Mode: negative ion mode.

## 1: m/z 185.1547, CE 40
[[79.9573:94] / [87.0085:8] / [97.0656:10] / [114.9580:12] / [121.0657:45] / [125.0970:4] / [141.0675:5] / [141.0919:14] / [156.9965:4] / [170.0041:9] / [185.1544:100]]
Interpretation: Ion C11H21O2-, likely [M-H]- of C11H22O2; structure open. The spectrum may be mixed. tR 1.6 min.

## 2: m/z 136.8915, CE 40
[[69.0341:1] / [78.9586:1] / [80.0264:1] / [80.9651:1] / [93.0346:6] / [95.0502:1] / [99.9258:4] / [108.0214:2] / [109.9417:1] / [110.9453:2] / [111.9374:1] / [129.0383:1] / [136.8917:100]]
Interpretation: Unknown. tR 1.6 min.

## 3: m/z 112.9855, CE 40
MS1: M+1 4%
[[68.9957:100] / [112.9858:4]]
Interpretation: Likely Trifluoroacetic acid, O=C(O)C(F)(F)F (C2HF3O2, [M-H]-). Class: Carboxylic acids and derivatives. A better scan would help confirm this. tR 1.6 min.
Candidates for C2HF3O2 [M-H]-, with the chance of each: Trifluoroacetic acid, O=C(O)C(F)(F)F (0.77); none of these (0.23)
Peaks: 68.9957 CF3-; 112.9858 precursor

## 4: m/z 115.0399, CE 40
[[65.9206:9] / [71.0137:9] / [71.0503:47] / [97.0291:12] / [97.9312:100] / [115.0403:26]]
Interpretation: Ion C5H7O3-, likely [M-H]- of C5H8O3; structure open. The spectrum may be mixed. tR 1.6 min.

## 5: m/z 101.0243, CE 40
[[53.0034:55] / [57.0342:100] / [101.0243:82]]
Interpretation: Composition C4H5O3-; not identified further. A better scan would help confirm this. The spectrum may be mixed. tR 1.6 min.
Peaks: 53.0034 C3HO-; 57.0342 C3H5O-; 101.0243 precursor

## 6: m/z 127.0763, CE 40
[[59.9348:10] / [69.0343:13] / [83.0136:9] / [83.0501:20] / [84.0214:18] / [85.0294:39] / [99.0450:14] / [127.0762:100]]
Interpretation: Ion C7H11O2-, likely [M-H]- of C7H12O2; structure open. tR 1.6 min.
Peaks: 69.0343 C4H5O-; 83.0136 C4H3O2-; 83.0501 C5H7O-; 85.0294 C4H5O2-; 99.0450 C5H7O2-; 127.0762 precursor

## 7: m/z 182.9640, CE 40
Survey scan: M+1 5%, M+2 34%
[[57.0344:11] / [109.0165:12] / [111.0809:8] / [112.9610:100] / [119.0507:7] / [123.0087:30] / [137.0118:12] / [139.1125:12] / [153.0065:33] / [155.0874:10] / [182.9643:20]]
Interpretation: Unassigned. tR 1.6 min.

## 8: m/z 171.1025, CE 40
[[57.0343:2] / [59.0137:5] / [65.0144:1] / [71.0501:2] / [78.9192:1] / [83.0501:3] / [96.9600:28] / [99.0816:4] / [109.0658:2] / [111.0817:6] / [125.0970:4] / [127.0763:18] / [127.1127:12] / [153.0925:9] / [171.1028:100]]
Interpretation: Best ion formula, uncertain: C9H15O3-. May be an in-source fragment. The spectrum may be mixed. tR 1.7 min.
Peaks: 57.0343 C3H5O-; 59.0137 C2H3O2-; 71.0501 C4H7O-; 83.0501 C5H7O-; 99.0816 C6H11O-; 109.0658 C7H9O-; 111.0817 C7H11O-; 125.0970 C8H13O-; 127.0763 C7H11O2-; 127.1127 C8H15O-; 153.0925 C9H13O2-; 171.1028 precursor

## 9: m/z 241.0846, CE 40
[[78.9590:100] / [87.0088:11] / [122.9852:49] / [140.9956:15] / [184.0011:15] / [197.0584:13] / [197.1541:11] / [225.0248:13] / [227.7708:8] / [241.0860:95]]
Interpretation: Formula candidates: C8H18O6P- 0.91. The first would be C8H19O6P as [M-H]-. If C8H18O6P-: peaks explained: 197.0584 C6H14O5P-, 140.9956 C2H6O5P-, 122.9852 C2H4O4P-, 87.0088 C3H3O3-, 78.9590 O3P-. The spectrum may be mixed. tR 1.7 min.

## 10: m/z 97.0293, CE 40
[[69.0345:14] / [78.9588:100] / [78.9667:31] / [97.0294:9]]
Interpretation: Best ion formula, uncertain: C5H5O2-. This ion alone may not settle the call. Much of the strong signal is not assigned to this ion. The spectrum may be mixed. tR 1.7 min.

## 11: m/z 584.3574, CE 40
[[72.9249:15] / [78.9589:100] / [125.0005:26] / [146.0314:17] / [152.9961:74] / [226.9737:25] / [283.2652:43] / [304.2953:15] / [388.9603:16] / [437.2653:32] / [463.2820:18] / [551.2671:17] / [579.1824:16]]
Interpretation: Best ion formula, uncertain: C28H51N5O6P-. tR 1.7 min.
Peaks: 78.9589 O3P-; 125.0005 C2H6O4P-

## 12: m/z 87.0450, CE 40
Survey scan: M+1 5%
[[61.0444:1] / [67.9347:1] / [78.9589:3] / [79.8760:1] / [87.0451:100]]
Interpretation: Best ion formula, uncertain: C4H7O2-. tR 1.7 min.

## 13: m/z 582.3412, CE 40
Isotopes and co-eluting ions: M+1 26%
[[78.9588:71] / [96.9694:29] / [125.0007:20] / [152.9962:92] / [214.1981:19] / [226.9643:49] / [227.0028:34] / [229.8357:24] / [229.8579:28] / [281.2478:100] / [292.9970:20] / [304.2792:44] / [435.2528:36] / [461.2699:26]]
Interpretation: Best ion formula, uncertain: C27H53NO10P-. A better scan would help confirm this. tR 1.7 min.
Candidates for C26H52NO8P [M+HCOO]-, with the chance of each: CCCCCCCCCCCCCCCCCC(=O)NCCOP(=O)(O)OCC(O)COC(=O)CC (0.08); CCCCCCCCCCCCC(=O)OCC(O)COP(=O)(O)OCCNC(=O)CCCCCCC (0.03); CCCCCCCCCCCCCCC(=O)OCC(O)COP(=O)(O)OCCNC(=O)CCCCC (0.03); none of these (0.86)
Peaks: 78.9588 O3P-; 96.9694 H2O4P-; 125.0007 C2H6O4P-; 152.9962 C3H6O5P-; 281.2478 C18H33O2-; 435.2528 C24H38NO4P-•; 461.2699 C26H40NO4P-•

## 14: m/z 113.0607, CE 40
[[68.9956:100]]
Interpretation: Ion C6H9O2-, likely [M-H]- of C6H10O2; structure open. Much of the strong signal is not assigned to this ion. The spectrum may be mixed. tR 1.7 min.

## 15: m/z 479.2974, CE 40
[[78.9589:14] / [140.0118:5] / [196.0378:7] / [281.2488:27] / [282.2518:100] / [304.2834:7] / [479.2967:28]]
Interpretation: Composition C23H45NO7P-; not identified further. What was isolated is the M+1 isotope of that ion. tR 1.7 min.

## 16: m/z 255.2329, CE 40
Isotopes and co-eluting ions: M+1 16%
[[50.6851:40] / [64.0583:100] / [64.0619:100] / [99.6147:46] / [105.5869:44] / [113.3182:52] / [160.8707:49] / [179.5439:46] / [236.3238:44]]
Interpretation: Composition C16H31O2-; not identified further. May be an in-source fragment. Much of the strong signal is not assigned to this ion. tR 1.7 min.

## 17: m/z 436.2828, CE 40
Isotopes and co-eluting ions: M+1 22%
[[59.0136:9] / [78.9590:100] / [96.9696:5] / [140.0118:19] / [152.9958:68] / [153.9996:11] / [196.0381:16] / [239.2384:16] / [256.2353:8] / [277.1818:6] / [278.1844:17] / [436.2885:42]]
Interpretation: Ion C21H43NO6P-, likely [M-H]- of C21H44NO6P; structure open. tR 1.7 min.
Peaks: 59.0136 C2H3O2-; 78.9590 O3P-; 96.9696 H2O4P-; 140.0118 C2H7NO4P-; 152.9958 C3H6O5P-; 196.0381 C5H11NO5P-; 239.2384 C16H31O-

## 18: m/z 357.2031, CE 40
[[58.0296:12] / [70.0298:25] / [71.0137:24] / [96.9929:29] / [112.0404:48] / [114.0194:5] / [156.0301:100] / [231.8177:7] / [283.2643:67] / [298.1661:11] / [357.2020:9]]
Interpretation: No annotation. The spectrum may be mixed. tR 1.7 min.

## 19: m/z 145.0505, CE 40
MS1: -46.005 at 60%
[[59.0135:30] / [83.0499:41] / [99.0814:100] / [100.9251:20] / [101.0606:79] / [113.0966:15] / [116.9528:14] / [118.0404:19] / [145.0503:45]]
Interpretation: Composition C6H9O4-; not identified further. tR 1.7 min.

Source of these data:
MS platform: Thermo Q Exactive HF-X Orbitrap
Sample metadata: method: data-dependent MS/MS, negative mode; run type: pooled QC; material: Brain; chromatography: HILIC; SeQuant ZIC- pHILIC (150 x 2.1mm,5um)
Dataset: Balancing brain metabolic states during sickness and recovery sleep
